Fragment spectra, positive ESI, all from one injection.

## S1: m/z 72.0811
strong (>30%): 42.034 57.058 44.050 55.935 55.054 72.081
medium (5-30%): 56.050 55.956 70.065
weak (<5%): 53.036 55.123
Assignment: Ion C4H10N+, likely [M+H]+ of C4H9N; structure open. Confidence 0.96.
Assigned peaks: 72.081: precursor | 56.050: C3H6N+ (loss of CH4) | 55.054: C4H7+ (loss of NH3) | 44.050: C2H6N+ (loss of C2H4) | 42.034: C2H4N+ (loss of C2H6)

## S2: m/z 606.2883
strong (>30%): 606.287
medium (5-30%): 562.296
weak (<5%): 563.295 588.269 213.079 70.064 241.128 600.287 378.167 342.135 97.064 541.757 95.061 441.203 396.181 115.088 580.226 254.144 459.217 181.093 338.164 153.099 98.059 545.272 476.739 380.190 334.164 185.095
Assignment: Losses from the precursor: CO2 to 562.296. Small ions: 95.061 C5H7N2+, 70.064 C4H8N+. Formula: undetermined. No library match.

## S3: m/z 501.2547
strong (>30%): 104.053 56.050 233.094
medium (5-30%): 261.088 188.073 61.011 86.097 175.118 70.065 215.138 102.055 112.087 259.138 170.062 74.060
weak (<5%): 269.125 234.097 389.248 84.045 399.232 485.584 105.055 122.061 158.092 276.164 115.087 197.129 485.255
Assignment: Small ions: 102.055 C4H8NO2+, 86.097 C5H12N+, 74.060 C3H8NO+, 70.065 C4H8N+, 56.050 C3H6N+. Formula: undetermined. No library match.

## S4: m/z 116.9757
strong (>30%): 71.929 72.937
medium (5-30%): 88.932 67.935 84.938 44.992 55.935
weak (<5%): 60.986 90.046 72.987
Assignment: Likely inorganic or metal-containing ion. Confidence 0.80.

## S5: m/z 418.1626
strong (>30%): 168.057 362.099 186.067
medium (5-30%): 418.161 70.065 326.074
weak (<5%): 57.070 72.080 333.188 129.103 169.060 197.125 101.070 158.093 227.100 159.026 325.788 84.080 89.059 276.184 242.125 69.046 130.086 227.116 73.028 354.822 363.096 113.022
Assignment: Likely CC(NC(C)(C)C)C(OC1OC(C(=O)O)C(O)C(O)C1O)c1cccc(Cl)c1 or a close isomer (C19H28ClNO7, [M+H]+). Confidence 0.71.
Assigned peaks: 418.161: precursor | 362.099: C15H21ClNO7+ (loss of C4H8) | 186.067: C9H13ClNO+ | 168.057: C9H11ClN+ | 72.080: C4H10N+ | 70.065: C4H8N+ | 57.070: C4H9+
Possible structures for C19H28ClNO7 [M+H]+ (probability): CC(NC(C)(C)C)C(OC1OC(C(=O)O)C(O)C(O)C1O)c1cccc(Cl)c1 0.71 | CC(C(O)c1cccc(Cl)c1)N(C1OC(C(=O)O)C(O)C(O)C1O)C(C)(C)C 0.09 | not listed 0.20

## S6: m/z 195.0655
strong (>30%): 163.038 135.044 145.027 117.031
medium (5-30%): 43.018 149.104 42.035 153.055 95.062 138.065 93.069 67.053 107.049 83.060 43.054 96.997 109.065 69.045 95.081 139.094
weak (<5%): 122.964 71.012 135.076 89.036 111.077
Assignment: Ion C10H11O4+, likely [M+H]+ of C10H10O4; structure open. Confidence 0.90.
Assigned peaks: 163.038: C9H7O3+ (loss of CH4O) | 153.055: C8H9O3+ (loss of C2H2O) | 135.044: C8H7O2+ (loss of C2H4O2) | 109.065: C7H9O+ (loss of C3H2O3) | 107.049: C7H7O+ (loss of C3H4O3) | 93.069: C7H9+ | 67.053: C5H7+ | 43.054: C3H7+ | 43.018: C2H3O+
Possible structures for C10H10O4 [M+H]+ (probability): Methyl caffeate, COC(=O)C=Cc1ccc(O)c(O)c1 0.36 | Methyl 3-(3,5-dihydroxyphenyl)prop-2-enoate, COC(=O)C=Cc1cc(O)cc(O)c1 0.07 | Methyl 2,5-dihydroxycinnamate, COC(=O)C=Cc1cc(O)ccc1O 0.06 | not listed 0.51

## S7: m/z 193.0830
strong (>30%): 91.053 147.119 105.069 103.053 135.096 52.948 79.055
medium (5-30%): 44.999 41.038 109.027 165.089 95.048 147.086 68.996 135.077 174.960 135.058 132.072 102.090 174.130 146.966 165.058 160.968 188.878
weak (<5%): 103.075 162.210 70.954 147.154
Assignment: Small ions: 41.038 C3H5+. Formula: undetermined. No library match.

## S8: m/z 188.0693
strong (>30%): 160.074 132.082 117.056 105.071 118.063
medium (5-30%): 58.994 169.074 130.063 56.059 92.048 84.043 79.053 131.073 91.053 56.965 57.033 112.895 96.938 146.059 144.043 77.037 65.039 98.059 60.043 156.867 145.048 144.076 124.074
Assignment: Best ion formula, uncertain: C11H10NO2+. This spectrum alone may not be enough to confirm it.

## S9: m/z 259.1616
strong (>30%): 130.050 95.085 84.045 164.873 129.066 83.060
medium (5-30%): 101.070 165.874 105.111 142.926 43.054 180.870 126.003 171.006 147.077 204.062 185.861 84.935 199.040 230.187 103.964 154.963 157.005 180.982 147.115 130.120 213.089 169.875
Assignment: Small ions: 43.054 C3H7+. Formula: undetermined. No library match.

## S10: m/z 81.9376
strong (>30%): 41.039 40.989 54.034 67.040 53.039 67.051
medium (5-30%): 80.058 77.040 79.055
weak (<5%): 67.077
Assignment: Formula: undetermined. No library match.

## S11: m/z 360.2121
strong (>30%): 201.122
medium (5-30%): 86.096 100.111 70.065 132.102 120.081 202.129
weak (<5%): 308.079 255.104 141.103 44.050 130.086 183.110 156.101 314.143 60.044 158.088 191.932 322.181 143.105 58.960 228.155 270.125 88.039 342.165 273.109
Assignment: Ion C16H30N3O6+, likely [M+H]+ of C16H29N3O6; structure open. Confidence 0.78.
Assigned peaks: 201.122: C9H17N2O3+ | 132.102: C6H14NO2+ | 120.081: C8H10N+ | 100.111: C6H14N+ | 86.096: C5H12N+ | 70.065: C4H8N+
Possible structures for C16H29N3O6 [M+H]+ (probability): Ile-Asp-Ile, CCC(C)C(N)C(=O)NC(CC(=O)O)C(=O)NC(C(=O)O)C(C)CC 0.07 | Leu-Asp-Ile, CCC(C)C(NC(=O)C(CC(=O)O)NC(=O)C(N)CC(C)C)C(=O)O 0.06 | Leu-Asp-Leu, CC(C)CC(N)C(=O)NC(CC(=O)O)C(=O)NC(CC(C)C)C(=O)O 0.06 | Asp-Ile-Ile, CCC(C)C(NC(=O)C(NC(=O)C(N)CC(=O)O)C(C)CC)C(=O)O 0.06 | Asp-Ile-Leu, CCC(C)C(NC(=O)C(N)CC(=O)O)C(=O)NC(CC(C)C)C(=O)O 0.06 | not listed 0.69

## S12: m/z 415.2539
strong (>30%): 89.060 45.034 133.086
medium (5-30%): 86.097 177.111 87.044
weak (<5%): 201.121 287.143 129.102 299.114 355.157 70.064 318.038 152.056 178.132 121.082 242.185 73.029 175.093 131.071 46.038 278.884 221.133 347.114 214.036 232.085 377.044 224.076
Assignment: Tentatively Nonaethylene glycol, OCCOCCOCCOCCOCCOCCOCCOCCOCCO (C18H38O10, [M+H]+). Confidence 0.69.
Assigned peaks: 177.111: C8H17O4+ | 133.086: C6H13O3+ | 89.060: C4H9O2+ | 87.044: C4H7O2+ | 45.034: C2H5O+
Possible structures for C18H38O10 [M+H]+ (probability): Nonaethylene glycol, OCCOCCOCCOCCOCCOCCOCCOCCOCCO 0.69 | not listed 0.31

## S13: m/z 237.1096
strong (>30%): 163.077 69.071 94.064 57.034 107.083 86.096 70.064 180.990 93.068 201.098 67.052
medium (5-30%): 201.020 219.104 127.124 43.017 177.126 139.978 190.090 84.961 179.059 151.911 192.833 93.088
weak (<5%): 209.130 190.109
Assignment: Small ions: 86.096 C5H12N+, 57.034 C3H5O+, 43.017 C2H3O+. Formula: undetermined. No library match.

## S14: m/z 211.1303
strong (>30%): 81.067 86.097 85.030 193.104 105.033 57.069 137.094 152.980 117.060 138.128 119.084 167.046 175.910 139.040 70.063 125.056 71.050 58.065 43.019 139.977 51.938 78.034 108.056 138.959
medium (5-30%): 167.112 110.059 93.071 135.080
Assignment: Small ions: 138.128 C9H16N+, 86.097 C5H12N+, 58.065 C3H8N+, 57.069 C4H9+, 43.019 C2H3O+. Formula: undetermined. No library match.

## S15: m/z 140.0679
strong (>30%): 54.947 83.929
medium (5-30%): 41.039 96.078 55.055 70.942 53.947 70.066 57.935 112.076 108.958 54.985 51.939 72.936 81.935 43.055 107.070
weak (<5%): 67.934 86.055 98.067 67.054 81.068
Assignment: Losses from the precursor: CO2 to 96.078. Small ions: 107.070 C4H11O3+, 70.066 C4H8N+, 43.055 C3H7+, 41.039 C3H5+. Formula: undetermined. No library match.

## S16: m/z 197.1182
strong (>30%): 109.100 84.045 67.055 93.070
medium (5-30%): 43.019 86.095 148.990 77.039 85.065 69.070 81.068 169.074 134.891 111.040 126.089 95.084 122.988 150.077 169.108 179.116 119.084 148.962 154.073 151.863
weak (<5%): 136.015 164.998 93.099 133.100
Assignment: Small ions: 93.070 C7H9+, 77.039 C6H5+, 69.070 C5H9+, 67.055 C5H7+, 43.019 C2H3O+. Formula: undetermined. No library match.

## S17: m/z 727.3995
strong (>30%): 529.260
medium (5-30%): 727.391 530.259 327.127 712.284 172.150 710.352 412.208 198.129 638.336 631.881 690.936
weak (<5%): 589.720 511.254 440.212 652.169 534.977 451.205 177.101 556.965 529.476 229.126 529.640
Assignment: Formula: undetermined. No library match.

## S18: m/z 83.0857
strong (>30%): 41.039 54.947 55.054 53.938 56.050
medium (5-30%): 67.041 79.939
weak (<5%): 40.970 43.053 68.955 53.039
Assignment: Best ion formula, uncertain: C6H11+. This spectrum alone may not be enough to confirm it. Much of the strong signal is not assigned to this ion.

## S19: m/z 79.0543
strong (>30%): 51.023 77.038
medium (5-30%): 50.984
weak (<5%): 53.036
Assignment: Best ion formula, uncertain: C6H7+. Confidence 0.84.
Assigned peaks: 51.023: C4H3+ (loss of C2H4)

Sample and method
Organism or sample type: Homo sapiens
Instrument: 6545 Q-TOF LC/MS
Title: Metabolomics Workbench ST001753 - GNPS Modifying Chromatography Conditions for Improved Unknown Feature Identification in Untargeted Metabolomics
